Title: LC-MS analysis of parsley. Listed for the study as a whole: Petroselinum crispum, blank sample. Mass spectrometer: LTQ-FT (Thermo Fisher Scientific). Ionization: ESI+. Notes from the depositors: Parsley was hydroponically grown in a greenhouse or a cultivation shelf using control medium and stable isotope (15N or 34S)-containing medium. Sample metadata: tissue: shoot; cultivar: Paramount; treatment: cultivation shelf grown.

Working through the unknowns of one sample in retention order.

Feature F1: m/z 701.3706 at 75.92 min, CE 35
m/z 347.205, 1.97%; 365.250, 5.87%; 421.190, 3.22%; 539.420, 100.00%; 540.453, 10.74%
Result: Formula candidates: C37H60NaO7P2+ (score 0.10, explains 100%).

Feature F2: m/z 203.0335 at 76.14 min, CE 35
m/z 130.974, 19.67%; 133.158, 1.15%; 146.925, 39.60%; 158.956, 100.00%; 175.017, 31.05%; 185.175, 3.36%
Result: Reads as inorganic or metal-containing ion. Confidence 0.65.

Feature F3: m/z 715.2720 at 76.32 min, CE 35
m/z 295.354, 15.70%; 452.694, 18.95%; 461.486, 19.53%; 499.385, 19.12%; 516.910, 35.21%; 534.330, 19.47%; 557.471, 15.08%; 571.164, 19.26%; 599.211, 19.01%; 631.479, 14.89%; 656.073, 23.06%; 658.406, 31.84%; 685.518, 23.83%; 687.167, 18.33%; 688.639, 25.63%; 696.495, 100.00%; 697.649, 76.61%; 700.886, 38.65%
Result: Best ion formula, uncertain: C38H44NaO12+. Much of the strong signal is not assigned to this ion.

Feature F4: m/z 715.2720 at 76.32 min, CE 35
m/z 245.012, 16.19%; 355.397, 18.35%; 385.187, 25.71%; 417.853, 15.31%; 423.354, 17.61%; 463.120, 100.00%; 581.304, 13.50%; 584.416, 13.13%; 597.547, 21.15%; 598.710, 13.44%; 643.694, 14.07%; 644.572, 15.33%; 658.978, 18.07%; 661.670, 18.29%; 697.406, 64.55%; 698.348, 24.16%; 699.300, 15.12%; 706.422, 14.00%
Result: Best ion formula, uncertain: C38H44NaO12+. Much of the strong signal is not assigned to this ion.

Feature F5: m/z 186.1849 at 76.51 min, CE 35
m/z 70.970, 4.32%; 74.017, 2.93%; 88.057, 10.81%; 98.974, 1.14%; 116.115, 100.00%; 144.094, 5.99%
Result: Best ion formula, uncertain: C11H24NO+. A better scan would help confirm this. Much of the strong signal is not assigned to this ion.

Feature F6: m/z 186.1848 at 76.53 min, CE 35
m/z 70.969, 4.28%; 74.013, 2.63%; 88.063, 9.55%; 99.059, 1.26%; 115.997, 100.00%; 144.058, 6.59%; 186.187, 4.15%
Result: Best ion formula, uncertain: C11H24NO+. A better scan would help confirm this. Much of the strong signal is not assigned to this ion. The spectrum may be mixed.

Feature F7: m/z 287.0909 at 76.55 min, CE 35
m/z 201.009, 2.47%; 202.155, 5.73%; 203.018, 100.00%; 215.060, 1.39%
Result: Best ion formula, uncertain: C16H15O5+. A better scan would help confirm this. Much of the strong signal is not assigned to this ion.

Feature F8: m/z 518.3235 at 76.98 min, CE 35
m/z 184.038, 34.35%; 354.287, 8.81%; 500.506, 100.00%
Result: Best ion formula, uncertain: C26H49NO7P+. A better scan would help confirm this. Much of the strong signal is not assigned to this ion. The spectrum may be mixed.

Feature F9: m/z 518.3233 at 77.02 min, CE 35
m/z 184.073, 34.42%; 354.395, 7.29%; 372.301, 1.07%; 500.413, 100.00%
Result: Best ion formula, uncertain: C26H49NO7P+. Much of the strong signal is not assigned to this ion. The spectrum may be mixed.

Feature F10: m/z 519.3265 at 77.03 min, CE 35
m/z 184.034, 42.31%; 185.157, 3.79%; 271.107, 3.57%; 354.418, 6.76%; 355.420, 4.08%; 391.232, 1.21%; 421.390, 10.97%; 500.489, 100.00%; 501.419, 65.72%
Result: Best ion formula, uncertain: C26H49NO7P+. The selected precursor is its M+1 isotope peak. The spectrum may be mixed.

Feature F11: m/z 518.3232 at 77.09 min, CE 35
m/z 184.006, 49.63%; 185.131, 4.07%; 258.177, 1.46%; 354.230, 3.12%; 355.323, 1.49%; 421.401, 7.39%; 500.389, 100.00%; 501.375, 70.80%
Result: Best ion formula, uncertain: C26H49NO7P+. A better scan would help confirm this. Much of the strong signal is not assigned to this ion.

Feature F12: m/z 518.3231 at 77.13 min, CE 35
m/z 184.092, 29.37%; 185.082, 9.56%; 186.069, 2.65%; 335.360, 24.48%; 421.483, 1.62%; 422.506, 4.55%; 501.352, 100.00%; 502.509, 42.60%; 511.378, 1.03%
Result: Best ion formula, uncertain: C26H49NO7P+. A better scan would help confirm this. Much of the strong signal is not assigned to this ion.

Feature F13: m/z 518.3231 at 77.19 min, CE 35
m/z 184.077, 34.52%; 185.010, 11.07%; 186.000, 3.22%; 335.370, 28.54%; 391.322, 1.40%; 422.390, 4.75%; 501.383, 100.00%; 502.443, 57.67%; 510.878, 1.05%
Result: Best ion formula, uncertain: C26H49NO7P+. A better scan would help confirm this. Much of the strong signal is not assigned to this ion.

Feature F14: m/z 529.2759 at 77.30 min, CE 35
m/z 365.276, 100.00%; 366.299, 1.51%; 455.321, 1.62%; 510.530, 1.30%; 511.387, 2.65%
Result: Formula candidates: C25H41N2O10+ (score 0.33, explains 74%).

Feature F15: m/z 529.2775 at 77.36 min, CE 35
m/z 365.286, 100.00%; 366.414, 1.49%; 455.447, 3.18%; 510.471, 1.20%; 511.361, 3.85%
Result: Formula candidates: C30H41O8+ (score 0.09, explains 62%).

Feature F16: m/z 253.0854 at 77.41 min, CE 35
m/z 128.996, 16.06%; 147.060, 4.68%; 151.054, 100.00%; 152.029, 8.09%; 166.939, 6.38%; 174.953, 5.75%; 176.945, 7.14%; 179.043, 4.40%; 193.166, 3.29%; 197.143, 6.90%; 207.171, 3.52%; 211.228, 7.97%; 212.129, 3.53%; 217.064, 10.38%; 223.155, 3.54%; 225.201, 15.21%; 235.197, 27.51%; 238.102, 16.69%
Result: Formula candidates: C16H13O3+ (score 0.08, explains 16%). Precursor loses 2 H2O to 217.064.

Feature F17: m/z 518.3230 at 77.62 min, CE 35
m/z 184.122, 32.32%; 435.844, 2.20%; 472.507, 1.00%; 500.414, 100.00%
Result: Best ion formula, uncertain: C26H49NO7P+. A better scan would help confirm this. Much of the strong signal is not assigned to this ion. The spectrum may be mixed.

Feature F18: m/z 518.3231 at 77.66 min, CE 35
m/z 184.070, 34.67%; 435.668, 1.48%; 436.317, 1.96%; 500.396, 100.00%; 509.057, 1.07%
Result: Best ion formula, uncertain: C26H49NO7P+. Much of the strong signal is not assigned to this ion. The spectrum may be mixed.

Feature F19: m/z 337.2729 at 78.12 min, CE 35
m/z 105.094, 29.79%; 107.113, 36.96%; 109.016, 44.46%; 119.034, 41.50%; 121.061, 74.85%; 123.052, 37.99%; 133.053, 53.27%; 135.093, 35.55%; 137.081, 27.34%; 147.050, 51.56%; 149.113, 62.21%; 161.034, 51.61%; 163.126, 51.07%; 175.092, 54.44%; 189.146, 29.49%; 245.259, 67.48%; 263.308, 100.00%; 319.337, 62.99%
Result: Best ion formula, uncertain: C21H37O3+. A better scan would help confirm this. Much of the strong signal is not assigned to this ion.

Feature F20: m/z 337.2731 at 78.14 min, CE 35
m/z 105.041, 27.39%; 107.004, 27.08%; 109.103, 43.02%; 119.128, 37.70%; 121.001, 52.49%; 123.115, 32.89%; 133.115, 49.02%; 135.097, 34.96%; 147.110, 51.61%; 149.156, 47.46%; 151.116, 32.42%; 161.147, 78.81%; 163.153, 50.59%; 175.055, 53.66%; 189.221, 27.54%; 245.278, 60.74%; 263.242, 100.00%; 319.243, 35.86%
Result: Best ion formula, uncertain: C21H37O3+. Much of the strong signal is not assigned to this ion.

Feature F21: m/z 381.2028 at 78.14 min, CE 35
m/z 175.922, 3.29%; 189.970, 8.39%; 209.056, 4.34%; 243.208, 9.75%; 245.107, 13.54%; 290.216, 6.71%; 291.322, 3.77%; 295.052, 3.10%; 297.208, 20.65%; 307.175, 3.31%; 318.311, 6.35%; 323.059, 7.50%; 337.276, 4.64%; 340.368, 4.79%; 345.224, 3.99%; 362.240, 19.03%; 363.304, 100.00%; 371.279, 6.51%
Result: Best ion formula, uncertain: C22H30NaO4+. Another ion of the same compound would help confirm this. Much of the strong signal is not assigned to this ion.

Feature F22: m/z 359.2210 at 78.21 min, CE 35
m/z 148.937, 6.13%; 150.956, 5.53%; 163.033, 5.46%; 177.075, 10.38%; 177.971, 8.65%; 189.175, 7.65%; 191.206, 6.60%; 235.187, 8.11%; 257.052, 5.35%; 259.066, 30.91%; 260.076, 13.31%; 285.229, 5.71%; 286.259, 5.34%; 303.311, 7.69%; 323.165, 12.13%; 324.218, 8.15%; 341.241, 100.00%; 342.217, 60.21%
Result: Best ion formula, uncertain: C22H31O4+. A better scan would help confirm this. Much of the strong signal is not assigned to this ion.

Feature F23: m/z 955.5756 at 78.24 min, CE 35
m/z 276.284, 1.41%; 337.383, 41.65% [C24H49+]; 435.483, 1.41%; 459.811, 2.06%; 478.204, 100.00%; 513.443, 2.89%; 587.210, 2.26%; 644.183, 1.66%; 657.329, 1.75%; 765.720, 2.81%; 808.444, 1.51%; 862.862, 3.34%; 905.479, 1.35%; 911.122, 6.08%; 932.725, 3.34%; 934.009, 5.05%; 936.293, 5.94%; 937.111, 8.51%
Result: Best ion formula, uncertain: C52H84NaO14+. Confidence 0.52.

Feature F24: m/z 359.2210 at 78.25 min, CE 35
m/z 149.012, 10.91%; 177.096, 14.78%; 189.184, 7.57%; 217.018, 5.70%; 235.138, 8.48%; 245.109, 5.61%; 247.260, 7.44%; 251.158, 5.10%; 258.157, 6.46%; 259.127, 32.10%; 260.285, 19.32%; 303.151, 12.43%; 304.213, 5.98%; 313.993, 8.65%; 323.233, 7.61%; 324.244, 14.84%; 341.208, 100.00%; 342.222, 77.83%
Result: Best ion formula, uncertain: C22H31O4+.

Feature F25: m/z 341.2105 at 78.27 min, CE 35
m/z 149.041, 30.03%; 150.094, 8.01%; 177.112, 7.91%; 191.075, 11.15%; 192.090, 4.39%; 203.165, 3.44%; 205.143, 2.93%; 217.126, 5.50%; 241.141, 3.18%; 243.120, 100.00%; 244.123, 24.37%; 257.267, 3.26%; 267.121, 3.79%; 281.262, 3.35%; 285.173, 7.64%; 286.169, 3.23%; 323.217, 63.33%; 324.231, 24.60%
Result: Best ion formula, uncertain: C22H29O3+. Another ion of the same compound would help confirm this. Much of the strong signal is not assigned to this ion.
